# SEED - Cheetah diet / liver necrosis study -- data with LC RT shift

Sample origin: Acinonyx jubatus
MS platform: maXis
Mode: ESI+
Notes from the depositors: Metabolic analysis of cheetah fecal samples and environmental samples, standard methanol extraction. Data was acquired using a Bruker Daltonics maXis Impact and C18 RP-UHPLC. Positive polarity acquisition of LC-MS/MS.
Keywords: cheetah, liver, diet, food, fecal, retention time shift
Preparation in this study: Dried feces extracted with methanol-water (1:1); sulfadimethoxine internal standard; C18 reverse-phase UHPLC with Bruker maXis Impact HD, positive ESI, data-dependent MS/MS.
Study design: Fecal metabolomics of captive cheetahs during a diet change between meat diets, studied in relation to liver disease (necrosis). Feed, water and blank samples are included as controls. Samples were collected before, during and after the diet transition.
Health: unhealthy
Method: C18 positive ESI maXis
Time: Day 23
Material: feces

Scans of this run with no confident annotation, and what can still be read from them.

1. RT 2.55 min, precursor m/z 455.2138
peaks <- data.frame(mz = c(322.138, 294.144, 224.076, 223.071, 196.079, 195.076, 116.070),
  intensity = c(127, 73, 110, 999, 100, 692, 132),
  ann = c("C15H20N3O5+", "C14H20N3O4+", NA, "C10H11N2O4+", NA, "C9H11N2O3+", "C5H10NO2+"))
Interpretation: Tentative composition C20H31N4O8+. This spectrum alone may not be enough to confirm it. Estimated probability 0.50.

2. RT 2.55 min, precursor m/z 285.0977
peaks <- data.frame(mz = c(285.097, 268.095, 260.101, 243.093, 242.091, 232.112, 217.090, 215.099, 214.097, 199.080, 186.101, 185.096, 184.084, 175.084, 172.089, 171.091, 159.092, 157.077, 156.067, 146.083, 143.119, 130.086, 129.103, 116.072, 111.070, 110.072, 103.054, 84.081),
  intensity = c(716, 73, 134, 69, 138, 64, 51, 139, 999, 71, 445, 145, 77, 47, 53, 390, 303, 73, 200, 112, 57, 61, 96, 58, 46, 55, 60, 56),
  ann = c("precursor", NA, NA, NA, "C13H12N3O2+ (HNCO lost)", NA, NA, NA, "C12H12N3O+ (C2HNO2 lost)", NA, "C11H12N3+ (C3HNO3 lost)", NA, NA, NA, NA, "C11H11N2+", NA, NA, NA, "C9H10N2+•", NA, NA, NA, NA, NA, "C5H8N3+", "C8H7+", NA))
Interpretation: Tentative composition C14H13N4O3+. Estimated probability 0.69.

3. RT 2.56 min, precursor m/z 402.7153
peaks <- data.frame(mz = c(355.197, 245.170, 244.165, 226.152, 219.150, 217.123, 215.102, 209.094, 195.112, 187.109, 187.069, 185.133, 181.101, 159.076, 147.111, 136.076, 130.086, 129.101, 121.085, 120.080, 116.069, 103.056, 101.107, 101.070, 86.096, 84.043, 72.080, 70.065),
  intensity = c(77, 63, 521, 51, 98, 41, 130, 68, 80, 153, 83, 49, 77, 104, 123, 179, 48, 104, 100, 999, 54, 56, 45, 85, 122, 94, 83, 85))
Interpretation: Fragments with one fitting formula: 159.076 C6H11N2O3+, 120.080 C8H10N+, 101.070 C4H9N2O+, 86.096 C5H12N+, 84.043 C4H6NO+, 72.080 C4H10N+, 70.065 C4H8N+. Commonly read as 120.080 (phenylalanine immonium), though other structures fit. Formula: undetermined. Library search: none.

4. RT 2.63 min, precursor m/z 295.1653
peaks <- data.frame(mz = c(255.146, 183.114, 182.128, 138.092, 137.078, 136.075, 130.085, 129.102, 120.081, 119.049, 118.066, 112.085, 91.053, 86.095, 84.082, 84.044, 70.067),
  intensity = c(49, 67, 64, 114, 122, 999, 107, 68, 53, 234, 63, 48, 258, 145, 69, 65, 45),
  ann = c(NA, NA, NA, NA, NA, "C8H10NO+", NA, "C6H13N2O+", "C8H10N+", "C8H7O+", "C8H8N+", NA, NA, "C5H12N+", NA, "C4H6NO+", NA))
Interpretation: Likely H-Tyr-Leu-OH, CC(C)CC(NC(=O)C(N)Cc1ccc(O)cc1)C(=O)O or a close isomer (C15H22N2O4, [M+H]+). Class: Carboxylic acids and derivatives. This scan alone may not settle the call. Estimated probability 0.85.

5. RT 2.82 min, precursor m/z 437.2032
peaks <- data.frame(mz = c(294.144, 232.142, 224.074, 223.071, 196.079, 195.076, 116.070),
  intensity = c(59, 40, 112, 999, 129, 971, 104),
  ann = c("C14H20N3O4+", NA, NA, "C10H11N2O4+", NA, "C9H11N2O3+", "C5H10NO2+"))
Interpretation: Tentative composition C20H29N4O7+. Estimated probability 0.58.

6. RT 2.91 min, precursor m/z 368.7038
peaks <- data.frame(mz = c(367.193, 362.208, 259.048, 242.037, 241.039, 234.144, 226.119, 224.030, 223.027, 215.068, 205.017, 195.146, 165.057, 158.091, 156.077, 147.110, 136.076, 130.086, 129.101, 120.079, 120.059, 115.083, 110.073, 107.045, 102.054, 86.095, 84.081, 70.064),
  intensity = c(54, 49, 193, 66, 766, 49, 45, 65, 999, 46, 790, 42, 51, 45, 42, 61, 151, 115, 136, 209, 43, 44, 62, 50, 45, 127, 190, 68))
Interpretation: Fragments with one fitting formula: 136.076 C8H10NO+, 130.086 C6H12NO2+, 84.081 C5H10N+, 70.064 C4H8N+. Commonly read as 136.076 (tyrosine immonium), 84.081 (lysine or pipecolate immonium), though other structures fit. Formula: undetermined. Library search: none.

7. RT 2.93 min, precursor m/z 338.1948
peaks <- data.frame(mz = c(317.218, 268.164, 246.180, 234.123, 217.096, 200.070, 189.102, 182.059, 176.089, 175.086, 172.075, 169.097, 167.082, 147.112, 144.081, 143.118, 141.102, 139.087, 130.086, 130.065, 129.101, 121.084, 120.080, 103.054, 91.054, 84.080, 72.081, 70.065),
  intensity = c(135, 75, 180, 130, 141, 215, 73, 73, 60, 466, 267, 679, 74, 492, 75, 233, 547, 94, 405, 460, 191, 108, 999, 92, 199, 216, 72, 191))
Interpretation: Tentative composition C16H29NNaO5+. This ion alone may not settle the call.

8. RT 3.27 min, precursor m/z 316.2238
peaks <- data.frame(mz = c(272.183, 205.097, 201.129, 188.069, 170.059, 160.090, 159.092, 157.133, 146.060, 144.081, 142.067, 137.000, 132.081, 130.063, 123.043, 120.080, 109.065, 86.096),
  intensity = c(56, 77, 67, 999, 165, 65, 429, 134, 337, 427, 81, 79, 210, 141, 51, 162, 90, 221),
  ann = c(NA, NA, NA, NA, "C11H8NO+", NA, "C10H11N2+", "C8H17N2O+", "C9H8NO+", "C10H10N+", NA, NA, "C9H10N+", NA, NA, "C8H10N+", "C7H9O+", "C5H12N+"))
Interpretation: Tentative composition C15H30N3O4+. Estimated probability 0.71.
